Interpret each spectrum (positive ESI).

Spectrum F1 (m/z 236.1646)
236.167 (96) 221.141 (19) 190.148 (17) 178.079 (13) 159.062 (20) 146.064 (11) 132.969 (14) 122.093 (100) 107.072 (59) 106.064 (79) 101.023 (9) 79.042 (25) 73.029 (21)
C14H22NO2+; most likely C14H21NO2 as [M+H]+. No structure assigned. Retention time: 692 s.

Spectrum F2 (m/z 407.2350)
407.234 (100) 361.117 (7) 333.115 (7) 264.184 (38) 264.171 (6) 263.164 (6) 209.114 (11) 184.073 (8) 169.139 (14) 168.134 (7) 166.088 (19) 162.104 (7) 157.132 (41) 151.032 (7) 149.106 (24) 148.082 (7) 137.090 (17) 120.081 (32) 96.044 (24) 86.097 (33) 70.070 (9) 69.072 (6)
Low-mass fragments fit 120.081 C8H10N+, 86.097 C5H12N+. No confident formula. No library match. Retention time: 701 s.

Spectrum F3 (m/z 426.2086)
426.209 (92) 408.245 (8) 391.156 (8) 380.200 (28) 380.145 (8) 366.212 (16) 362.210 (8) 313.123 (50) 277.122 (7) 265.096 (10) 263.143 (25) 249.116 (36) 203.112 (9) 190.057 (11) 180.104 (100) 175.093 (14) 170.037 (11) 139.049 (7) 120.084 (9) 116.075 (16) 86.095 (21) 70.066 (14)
Low-mass fragments fit 70.066 C4H8N+. No confident formula. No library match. Retention time: 686 s.

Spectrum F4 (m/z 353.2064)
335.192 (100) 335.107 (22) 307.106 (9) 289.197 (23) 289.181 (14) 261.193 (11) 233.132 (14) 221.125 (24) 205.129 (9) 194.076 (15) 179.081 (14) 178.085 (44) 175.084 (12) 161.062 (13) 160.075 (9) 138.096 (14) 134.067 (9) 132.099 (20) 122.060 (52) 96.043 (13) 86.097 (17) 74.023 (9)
Low-mass fragments fit 86.097 C5H12N+, 74.023 C2H4NO2+. No confident formula. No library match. Retention time: 672 s.

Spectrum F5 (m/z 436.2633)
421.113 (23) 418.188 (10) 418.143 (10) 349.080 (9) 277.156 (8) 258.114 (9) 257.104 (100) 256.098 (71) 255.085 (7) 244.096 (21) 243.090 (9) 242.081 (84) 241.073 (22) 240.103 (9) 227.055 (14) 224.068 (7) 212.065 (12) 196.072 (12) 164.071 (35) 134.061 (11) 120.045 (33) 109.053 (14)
No confident formula. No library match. Retention time: 689 s.

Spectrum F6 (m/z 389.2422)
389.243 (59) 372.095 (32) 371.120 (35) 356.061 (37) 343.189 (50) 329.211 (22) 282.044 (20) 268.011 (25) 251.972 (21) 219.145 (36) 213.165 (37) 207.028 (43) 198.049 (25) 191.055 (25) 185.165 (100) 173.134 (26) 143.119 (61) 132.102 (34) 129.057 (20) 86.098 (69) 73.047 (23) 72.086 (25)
Low-mass fragments fit 173.134 C13H17+, 86.098 C5H12N+. No confident formula. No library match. Retention time: 686 s.

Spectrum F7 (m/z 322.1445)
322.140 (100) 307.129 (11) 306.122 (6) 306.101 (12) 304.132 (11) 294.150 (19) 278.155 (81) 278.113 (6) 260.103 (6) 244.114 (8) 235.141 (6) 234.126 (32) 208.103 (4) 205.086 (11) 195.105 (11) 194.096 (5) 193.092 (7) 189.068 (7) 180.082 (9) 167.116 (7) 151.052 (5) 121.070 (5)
Neutral losses: CO to 294.150, CO2 to 278.155. Formula candidates: C20H20NO3+ (56% of fragment height). Top candidate: [M+H]+ of C20H19NO3. If C20H20NO3+: assigned ions: 304.132 C20H18NO2+, 294.150 C19H20NO2+, 278.155 C19H20NO+, 244.114 C18H14N+, 205.086 C12H13O3+, 194.096 C14H12N+, 180.082 C13H10N+. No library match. Retention time: 695 s.

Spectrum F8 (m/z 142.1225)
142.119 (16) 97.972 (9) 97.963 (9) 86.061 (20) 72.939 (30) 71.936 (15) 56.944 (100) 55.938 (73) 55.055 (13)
Best ion formula, uncertain: C8H16NO+. The call may need more than this one scan. Some main peaks are unassigned, so the spectrum may be mixed. Retention time: 698 s.

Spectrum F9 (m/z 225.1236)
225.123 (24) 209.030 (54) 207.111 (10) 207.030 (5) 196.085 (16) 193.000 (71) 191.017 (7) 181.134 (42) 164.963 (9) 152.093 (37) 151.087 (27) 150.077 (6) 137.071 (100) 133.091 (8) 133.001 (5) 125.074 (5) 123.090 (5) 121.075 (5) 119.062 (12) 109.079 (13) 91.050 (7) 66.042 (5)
C11H17N2O3+; most likely C11H16N2O3 as [M+H]+. No structure assigned. Retention time: 694 s.

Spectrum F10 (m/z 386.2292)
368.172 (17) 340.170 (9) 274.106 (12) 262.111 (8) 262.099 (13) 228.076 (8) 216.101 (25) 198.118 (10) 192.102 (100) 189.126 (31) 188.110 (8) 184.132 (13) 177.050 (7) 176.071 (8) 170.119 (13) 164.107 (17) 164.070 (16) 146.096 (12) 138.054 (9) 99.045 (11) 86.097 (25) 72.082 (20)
Low-mass fragments fit 170.119 C9H16NO2+, 86.097 C5H12N+, 72.082 C4H10N+. No confident formula. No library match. Retention time: 699 s.

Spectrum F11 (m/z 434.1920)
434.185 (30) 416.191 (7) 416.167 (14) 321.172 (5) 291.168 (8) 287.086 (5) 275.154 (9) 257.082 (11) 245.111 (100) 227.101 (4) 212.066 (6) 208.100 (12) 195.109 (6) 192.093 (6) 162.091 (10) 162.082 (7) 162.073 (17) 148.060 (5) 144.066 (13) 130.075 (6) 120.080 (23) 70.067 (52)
Best ion formula, uncertain: C21H28N3O7+. Retention time: 681 s.

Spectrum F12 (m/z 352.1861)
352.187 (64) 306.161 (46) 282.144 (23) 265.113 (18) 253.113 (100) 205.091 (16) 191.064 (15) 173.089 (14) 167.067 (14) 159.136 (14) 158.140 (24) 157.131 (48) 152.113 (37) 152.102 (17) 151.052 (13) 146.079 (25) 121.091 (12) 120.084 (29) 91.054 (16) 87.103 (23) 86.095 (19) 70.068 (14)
Low-mass fragments fit 91.054 C7H7+. No confident formula. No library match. Retention time: 701 s.

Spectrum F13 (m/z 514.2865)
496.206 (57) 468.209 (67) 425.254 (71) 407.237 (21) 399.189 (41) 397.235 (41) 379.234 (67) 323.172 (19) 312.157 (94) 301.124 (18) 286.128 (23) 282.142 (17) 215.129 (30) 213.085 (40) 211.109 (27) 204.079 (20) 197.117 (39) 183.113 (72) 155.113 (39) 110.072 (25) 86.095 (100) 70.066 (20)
Low-mass fragments fit 70.066 C4H8N+. No confident formula. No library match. Retention time: 679 s.

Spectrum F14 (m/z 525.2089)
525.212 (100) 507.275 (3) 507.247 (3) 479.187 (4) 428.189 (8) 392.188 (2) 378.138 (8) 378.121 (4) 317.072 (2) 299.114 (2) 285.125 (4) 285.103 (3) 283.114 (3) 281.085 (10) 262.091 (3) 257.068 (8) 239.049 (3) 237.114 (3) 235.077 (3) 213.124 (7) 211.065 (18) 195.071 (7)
No confident formula. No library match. Retention time: 684 s.

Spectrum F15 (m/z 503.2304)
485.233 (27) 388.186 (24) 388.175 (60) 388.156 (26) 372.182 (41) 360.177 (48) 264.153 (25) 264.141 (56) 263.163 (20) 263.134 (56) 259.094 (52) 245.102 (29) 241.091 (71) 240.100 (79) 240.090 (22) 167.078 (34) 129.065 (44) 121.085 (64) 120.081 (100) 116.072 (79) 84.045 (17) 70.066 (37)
Best ion formula, uncertain: C24H32N5O7+. The selected precursor is its M+1 isotope peak. Retention time: 676 s.

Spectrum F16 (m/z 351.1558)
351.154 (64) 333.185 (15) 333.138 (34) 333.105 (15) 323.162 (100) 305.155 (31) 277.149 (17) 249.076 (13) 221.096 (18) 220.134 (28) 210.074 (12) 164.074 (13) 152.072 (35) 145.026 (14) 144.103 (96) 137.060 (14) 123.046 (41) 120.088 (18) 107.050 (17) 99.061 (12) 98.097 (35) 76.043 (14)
Best ion formula, uncertain: C17H23N2O6+. Retention time: 698 s.
Ranked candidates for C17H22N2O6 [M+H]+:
  CC(C)CC1NC(=O)C(Cc2ccc(O)c(O)c2)N(CC(=O)O)C1=O 0.32
  other 0.68
Peak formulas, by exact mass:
  98.097 C6H12N+
  107.050 C7H7O+
  137.060 C8H9O2+
  144.103 C7H14NO2+
  152.072 C8H10NO2+
  220.134 C13H18NO2+
  221.096 C16H13O+
  249.076 C13H13O5+
  323.162 C16H23N2O5+ (loss of CO)
  351.154 C17H23N2O6+ precursor

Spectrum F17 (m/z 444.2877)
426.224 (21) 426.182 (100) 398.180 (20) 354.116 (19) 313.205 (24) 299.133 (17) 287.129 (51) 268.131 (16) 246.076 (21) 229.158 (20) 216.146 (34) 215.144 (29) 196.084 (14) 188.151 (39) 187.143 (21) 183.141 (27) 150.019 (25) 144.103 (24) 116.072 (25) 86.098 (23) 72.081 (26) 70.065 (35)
Low-mass fragments fit 144.103 C7H14NO2+, 72.081 C4H10N+, 70.065 C4H8N+. No confident formula. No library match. Retention time: 686 s.

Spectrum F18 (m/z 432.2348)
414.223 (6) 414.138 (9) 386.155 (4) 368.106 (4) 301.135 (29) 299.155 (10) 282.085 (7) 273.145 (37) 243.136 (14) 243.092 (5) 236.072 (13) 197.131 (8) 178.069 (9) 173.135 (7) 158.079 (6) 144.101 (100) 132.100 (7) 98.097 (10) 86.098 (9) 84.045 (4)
Low-mass fragments fit 98.097 C6H12N+, 86.098 C5H12N+. No confident formula. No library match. Retention time: 687 s.

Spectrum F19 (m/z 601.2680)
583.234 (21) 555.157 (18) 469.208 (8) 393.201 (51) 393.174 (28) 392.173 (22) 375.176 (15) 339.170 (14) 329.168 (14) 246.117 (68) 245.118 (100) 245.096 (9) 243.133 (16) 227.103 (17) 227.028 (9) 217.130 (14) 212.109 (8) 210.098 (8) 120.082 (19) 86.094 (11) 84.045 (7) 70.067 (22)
Low-mass fragments fit 120.082 C8H10N+, 84.045 C4H6NO+. No confident formula. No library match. Retention time: 681 s.

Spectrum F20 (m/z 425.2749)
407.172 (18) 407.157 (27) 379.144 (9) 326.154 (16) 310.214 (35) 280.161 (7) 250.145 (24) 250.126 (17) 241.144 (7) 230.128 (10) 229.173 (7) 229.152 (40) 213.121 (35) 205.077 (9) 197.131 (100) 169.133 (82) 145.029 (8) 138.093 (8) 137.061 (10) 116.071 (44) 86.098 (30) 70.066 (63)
C21H37N4O5+; most likely C21H36N4O5 as [M+H]+. No structure assigned. Class: Polypeptides. Retention time: 695 s.
Peak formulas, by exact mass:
  70.066 C4H8N+
  116.071 C5H10NO2+
  145.029 C9H5O2+
  169.133 C9H17N2O+
  205.077 C14H9N2+
  213.121 C5H17N4O5+
  230.128 C13H16N3O+
  241.144 C13H21O4+
  250.145 C14H20NO3+
  310.214 C16H28N3O3+

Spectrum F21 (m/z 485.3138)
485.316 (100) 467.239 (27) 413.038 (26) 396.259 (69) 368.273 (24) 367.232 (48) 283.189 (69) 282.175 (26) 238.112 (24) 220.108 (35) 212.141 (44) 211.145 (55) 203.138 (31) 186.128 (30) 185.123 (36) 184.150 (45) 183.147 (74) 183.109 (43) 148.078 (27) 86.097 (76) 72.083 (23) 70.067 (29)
C23H42N5O6+; most likely C23H41N5O6 as [M+H]+. No structure assigned. The selected precursor is its M+1 isotope peak. Retention time: 673 s.

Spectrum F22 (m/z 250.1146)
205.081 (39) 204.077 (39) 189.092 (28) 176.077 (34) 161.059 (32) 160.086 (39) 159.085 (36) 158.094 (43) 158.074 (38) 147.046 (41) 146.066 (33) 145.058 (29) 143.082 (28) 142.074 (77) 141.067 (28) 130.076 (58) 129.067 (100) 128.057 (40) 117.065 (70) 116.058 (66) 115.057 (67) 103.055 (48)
Composition C14H17O4+; not identified further. The selected precursor is its M+1 isotope peak. Retention time: 678 s.

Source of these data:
Source given for the study: vinegar
Acquired on: Agilent 5977B,  TripleTOF5600
Material: commercial vinegar
Study: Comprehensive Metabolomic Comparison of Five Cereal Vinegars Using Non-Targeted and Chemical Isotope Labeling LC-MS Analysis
